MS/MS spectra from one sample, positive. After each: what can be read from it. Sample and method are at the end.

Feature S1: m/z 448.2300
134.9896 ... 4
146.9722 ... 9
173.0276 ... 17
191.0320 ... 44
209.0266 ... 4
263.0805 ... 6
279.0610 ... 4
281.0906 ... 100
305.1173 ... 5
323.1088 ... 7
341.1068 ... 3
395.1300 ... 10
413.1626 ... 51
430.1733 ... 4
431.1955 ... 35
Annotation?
Ion formula C24H34NO7+; adduct and structure open. Class: Benzene and substituted derivatives. A better scan would help confirm this. Retention 558 s.
Peaks:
323.1088 C16H19O7+
191.0320 C10H7O4+

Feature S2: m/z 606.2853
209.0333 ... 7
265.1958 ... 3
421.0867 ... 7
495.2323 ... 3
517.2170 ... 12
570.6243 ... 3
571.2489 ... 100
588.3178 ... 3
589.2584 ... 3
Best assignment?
Likely formula C31H40O11 ([M+NH4]+, ion C31H44NO11+). A better scan would help confirm this. Retention 550 s.
Peaks:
571.2489 C31H39O10+ (H2O + NH3 lost)
517.2170 C31H33O7+ (H11NO4 lost)

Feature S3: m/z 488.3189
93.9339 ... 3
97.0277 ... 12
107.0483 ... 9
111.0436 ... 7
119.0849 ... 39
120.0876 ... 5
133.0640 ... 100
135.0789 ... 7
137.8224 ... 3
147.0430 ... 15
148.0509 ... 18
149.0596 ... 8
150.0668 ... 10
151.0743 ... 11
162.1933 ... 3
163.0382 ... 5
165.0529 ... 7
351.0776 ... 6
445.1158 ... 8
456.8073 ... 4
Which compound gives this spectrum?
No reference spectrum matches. Tentative formulas, best first: C25H46NO8+, score 0.19. Retention 579 s.

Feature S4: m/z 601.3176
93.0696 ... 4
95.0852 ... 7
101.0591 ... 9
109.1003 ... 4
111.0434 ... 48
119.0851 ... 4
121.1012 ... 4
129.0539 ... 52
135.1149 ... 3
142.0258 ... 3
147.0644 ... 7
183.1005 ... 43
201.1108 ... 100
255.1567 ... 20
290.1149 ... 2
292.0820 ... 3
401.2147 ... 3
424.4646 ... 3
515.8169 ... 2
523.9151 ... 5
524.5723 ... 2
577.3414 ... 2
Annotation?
Likely (AA-BD)3 cyclic, O=C1CCCCC(=O)OCCCCOC(=O)CCCCC(=O)OCCCCOC(=O)CCCCC(=O)OCCCCO1 or a close isomer (C30H48O12, [M+H]+). Class: Carboxylic acids and derivatives. Retention 556 s.
Peaks:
255.1567 C14H23O4+
201.1108 C10H17O4+
183.1005 C10H15O3+
147.0644 C6H11O4+
129.0539 C6H9O3+
111.0434 C6H7O2+
109.1003 C8H13+
101.0591 C5H9O2+
95.0852 C7H11+
93.0696 C7H9+
Chance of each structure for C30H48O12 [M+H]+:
(AA-BD)3 cyclic, O=C1CCCCC(=O)OCCCCOC(=O)CCCCC(=O)OCCCCOC(=O)CCCCC(=O)OCCCCO1 0.40
none of these 0.60

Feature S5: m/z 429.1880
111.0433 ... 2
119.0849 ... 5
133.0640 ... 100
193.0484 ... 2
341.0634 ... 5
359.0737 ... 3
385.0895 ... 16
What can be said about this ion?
Likely formula C24H28O7 ([M+H]+, ion C24H29O7+). Retention 577 s.
Peaks:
133.0640 C9H9O+
119.0849 C9H11+

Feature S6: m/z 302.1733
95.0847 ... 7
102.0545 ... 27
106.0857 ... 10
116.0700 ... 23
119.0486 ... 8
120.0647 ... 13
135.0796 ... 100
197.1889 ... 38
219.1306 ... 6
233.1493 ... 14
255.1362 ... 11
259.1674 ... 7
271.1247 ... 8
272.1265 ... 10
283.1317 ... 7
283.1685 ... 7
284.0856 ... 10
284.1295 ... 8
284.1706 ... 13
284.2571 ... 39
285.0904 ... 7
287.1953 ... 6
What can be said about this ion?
Best ion formula, uncertain: C18H24NO3+. Retention 586 s.
Peaks:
272.1265 C16H18NO3+ (C2H6 lost)
259.1674 C17H23O2+ (HNCO lost)
255.1362 C17H19O2+ (CH5NO lost)
135.0796 C9H11O+
119.0486 C8H7O+
95.0847 C7H11+

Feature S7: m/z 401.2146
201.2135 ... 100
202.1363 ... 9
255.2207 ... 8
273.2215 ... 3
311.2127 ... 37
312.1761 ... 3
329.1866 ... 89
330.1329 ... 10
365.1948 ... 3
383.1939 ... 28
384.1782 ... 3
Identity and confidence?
Ion formula C20H33O8+; adduct and structure open. A better scan would help confirm this. Much of the strong signal is not assigned to this ion. Retention 570 s.

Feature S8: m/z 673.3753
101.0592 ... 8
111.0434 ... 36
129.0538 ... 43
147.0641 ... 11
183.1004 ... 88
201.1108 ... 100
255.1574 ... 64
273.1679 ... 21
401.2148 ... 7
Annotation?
Likely formula C34H56O13 ([M+H]+, ion C34H57O13+). Retention 584 s.
Peaks:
401.2148 C20H33O8+
273.1679 C14H25O5+
255.1574 C14H23O4+
201.1108 C10H17O4+
183.1004 C10H15O3+
147.0641 C6H11O4+
129.0538 C6H9O3+
111.0434 C6H7O2+
101.0592 C5H9O2+

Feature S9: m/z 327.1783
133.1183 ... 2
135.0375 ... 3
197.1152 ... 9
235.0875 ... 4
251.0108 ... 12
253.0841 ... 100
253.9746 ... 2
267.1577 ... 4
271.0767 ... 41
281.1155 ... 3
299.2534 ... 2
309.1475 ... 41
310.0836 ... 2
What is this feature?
Best ion formula, uncertain: C17H27O6+. A better scan would help confirm this. Much of the strong signal is not assigned to this ion. Retention 547 s.

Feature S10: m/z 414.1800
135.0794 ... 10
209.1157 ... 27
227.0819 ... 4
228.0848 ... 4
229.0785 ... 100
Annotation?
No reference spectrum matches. Tentative formulas, best first: C22H28N3O3S+, score 0.09. Retention 542 s.

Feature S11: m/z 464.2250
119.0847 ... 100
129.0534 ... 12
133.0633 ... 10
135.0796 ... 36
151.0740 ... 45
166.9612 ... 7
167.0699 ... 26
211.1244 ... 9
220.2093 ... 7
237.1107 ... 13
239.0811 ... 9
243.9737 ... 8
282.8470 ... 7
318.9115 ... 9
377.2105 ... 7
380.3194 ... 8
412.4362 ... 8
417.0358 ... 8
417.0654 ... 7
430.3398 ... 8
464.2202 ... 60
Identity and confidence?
Best ion formula, uncertain: C24H34NO8+. Retention 534 s.
Peaks:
464.2202 C24H34NO8+ (precursor)
237.1107 C13H17O4+
167.0699 C9H11O3+
151.0740 C9H11O2+
135.0796 C9H11O+
133.0633 C9H9O+
129.0534 C6H9O3+
119.0847 C9H11+

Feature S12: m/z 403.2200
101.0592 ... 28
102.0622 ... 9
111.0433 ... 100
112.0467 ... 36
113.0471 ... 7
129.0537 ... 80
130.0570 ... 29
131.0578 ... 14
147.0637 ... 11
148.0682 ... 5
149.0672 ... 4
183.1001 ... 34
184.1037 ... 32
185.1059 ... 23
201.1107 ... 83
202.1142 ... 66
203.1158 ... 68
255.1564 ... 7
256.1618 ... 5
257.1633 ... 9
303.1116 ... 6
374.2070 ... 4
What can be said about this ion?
Best ion formula, uncertain: C20H33O8+. What was isolated is the M+2 isotope of that ion. Retention 574 s.

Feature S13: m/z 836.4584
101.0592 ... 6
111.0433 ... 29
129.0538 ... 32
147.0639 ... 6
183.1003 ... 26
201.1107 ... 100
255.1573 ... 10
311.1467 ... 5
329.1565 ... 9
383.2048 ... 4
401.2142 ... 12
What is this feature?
Likely formula C40H66O17 ([M+NH4]+, ion C40H70NO17+). Retention 567 s.
Peaks:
401.2142 C20H33O8+
383.2048 C20H31O7+
329.1565 C16H25O7+
311.1467 C16H23O6+
255.1573 C14H23O4+
201.1107 C10H17O4+
183.1003 C10H15O3+
147.0639 C6H11O4+
129.0538 C6H9O3+
111.0433 C6H7O2+
101.0592 C5H9O2+
Chance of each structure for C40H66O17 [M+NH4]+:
O=C(O)CCCCC(=O)OCCCCOC(=O)CCCCC(=O)OCCCCOC(=O)CCCCC(=O)OCCCCOC(=O)CCCCC(=O)OCCCCO (in silico) 0.20
none of these 0.80

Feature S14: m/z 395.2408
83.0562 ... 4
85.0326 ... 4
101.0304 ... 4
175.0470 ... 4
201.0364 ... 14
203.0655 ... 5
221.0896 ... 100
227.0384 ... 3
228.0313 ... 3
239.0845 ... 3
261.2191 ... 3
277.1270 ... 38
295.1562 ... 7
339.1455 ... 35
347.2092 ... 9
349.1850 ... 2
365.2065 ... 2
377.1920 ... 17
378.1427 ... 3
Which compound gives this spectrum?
Best ion formula, uncertain: C22H35O6+. Another ion of the same compound would help confirm this. Much of the strong signal is not assigned to this ion. Retention 579 s.

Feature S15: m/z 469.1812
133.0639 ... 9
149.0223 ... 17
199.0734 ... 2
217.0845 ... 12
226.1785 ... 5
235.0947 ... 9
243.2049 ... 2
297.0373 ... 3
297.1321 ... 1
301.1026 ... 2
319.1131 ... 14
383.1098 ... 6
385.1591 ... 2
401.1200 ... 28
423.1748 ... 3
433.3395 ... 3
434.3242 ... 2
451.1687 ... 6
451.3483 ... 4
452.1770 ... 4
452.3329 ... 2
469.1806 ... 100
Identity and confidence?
Best ion formula, uncertain: C24H30NaO8+. Retention 540 s.
Peaks:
469.1806 C24H30NaO8+ (precursor)
451.1687 C24H28NaO7+ (H2O lost)
423.1748 C23H28NaO6+ (CH2O2 lost)
297.0373 C14H10NaO6+
149.0223 C8H5O3+
133.0639 C9H9O+

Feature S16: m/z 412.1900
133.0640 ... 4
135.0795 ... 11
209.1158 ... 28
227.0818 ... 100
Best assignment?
[M+NH4]+ of C21H27ClO5; best candidate, uncertain: CC(C)(c1ccc(OCC(O)CO)cc1)c1ccc(OCC(O)CCl)cc1. A better scan would help confirm this. Retention 536 s.
Peaks:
227.0818 C12H16ClO2+
209.1158 C12H17O3+
135.0795 C9H11O+
133.0640 C9H9O+
Chance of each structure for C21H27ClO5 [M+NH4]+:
CC(C)(c1ccc(OCC(O)CO)cc1)c1ccc(OCC(O)CCl)cc1 0.65
none of these 0.35

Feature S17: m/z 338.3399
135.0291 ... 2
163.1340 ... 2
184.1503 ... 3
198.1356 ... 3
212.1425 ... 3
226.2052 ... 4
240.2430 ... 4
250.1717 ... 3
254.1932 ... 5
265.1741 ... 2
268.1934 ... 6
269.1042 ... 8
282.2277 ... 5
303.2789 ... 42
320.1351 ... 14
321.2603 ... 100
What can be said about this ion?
Ion formula C22H44NO+; adduct and structure open. A better scan would help confirm this. Much of the strong signal is not assigned to this ion. Retention 590 s.

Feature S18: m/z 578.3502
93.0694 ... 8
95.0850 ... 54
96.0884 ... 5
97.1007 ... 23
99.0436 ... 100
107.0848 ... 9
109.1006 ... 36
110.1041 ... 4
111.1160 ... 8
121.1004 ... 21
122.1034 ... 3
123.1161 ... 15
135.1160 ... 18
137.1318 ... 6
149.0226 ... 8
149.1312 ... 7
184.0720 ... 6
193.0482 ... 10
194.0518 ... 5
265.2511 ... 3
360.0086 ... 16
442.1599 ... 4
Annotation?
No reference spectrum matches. No confident formula. Fragments with one fitting formula: 111.1160 C8H15+, 97.1007 C7H13+. Retention 585 s.

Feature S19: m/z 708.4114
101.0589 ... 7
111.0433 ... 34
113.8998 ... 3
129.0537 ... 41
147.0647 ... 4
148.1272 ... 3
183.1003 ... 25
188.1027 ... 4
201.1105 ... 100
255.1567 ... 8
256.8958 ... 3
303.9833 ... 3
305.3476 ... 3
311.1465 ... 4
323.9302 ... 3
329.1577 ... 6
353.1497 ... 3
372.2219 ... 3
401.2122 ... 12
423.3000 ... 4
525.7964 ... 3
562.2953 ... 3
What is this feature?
Likely formula C34H58O14 ([M+NH4]+, ion C34H62NO14+). Retention 551 s.
Peaks:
401.2122 C20H33O8+
329.1577 C16H25O7+
311.1465 C16H23O6+
255.1567 C14H23O4+
201.1105 C10H17O4+
183.1003 C10H15O3+
147.0647 C6H11O4+
129.0537 C6H9O3+
111.0433 C6H7O2+
101.0589 C5H9O2+
Chance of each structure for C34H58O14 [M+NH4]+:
O=C(CCCCC(=O)OCCCCOC(=O)CCCCC(=O)OCCCCOC(=O)CCCCC(=O)OCCCCO)OCCCCO (in silico) 0.14
none of these 0.86

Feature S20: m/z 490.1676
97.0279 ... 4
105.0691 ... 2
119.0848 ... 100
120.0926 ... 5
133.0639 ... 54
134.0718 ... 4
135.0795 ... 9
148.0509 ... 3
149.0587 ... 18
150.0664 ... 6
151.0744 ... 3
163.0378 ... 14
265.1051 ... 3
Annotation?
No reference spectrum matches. Tentative formulas, best first: C24H28NO10+, score 0.20. Retention 538 s.

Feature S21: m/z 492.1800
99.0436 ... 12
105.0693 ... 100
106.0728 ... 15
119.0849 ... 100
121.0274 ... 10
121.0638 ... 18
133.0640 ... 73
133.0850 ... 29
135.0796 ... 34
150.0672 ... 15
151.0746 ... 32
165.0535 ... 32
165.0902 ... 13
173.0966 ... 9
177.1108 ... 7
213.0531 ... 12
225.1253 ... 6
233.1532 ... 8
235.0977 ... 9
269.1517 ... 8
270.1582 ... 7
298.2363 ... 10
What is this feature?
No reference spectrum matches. Tentative formulas, best first: C31H26NO5+, score 0.20. Retention 582 s.

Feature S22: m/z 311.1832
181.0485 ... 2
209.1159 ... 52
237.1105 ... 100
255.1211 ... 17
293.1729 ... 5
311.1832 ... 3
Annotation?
Likely formula C17H26O5 ([M+H]+, ion C17H27O5+). Retention 566 s.
Peaks:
311.1832 C17H27O5+ (precursor)
293.1729 C17H25O4+ (H2O lost)
255.1211 C13H19O5+ (C4H8 lost)
237.1105 C13H17O4+ (C4H10O lost)
209.1159 C12H17O3+

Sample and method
Sample origin: Homo sapiens
Instrument: LTQ Orbitrap Velos
Preparation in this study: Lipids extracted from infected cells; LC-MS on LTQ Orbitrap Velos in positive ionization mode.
Sample metadata: method: lipidomics, positive ionization, LTQ Orbitrap Velos; material: cells; dose: MOI 5; time: 36 h post-infection; strain: 2B4; treatment: icSARS-CoV delta ORF6 mutant infection
Study: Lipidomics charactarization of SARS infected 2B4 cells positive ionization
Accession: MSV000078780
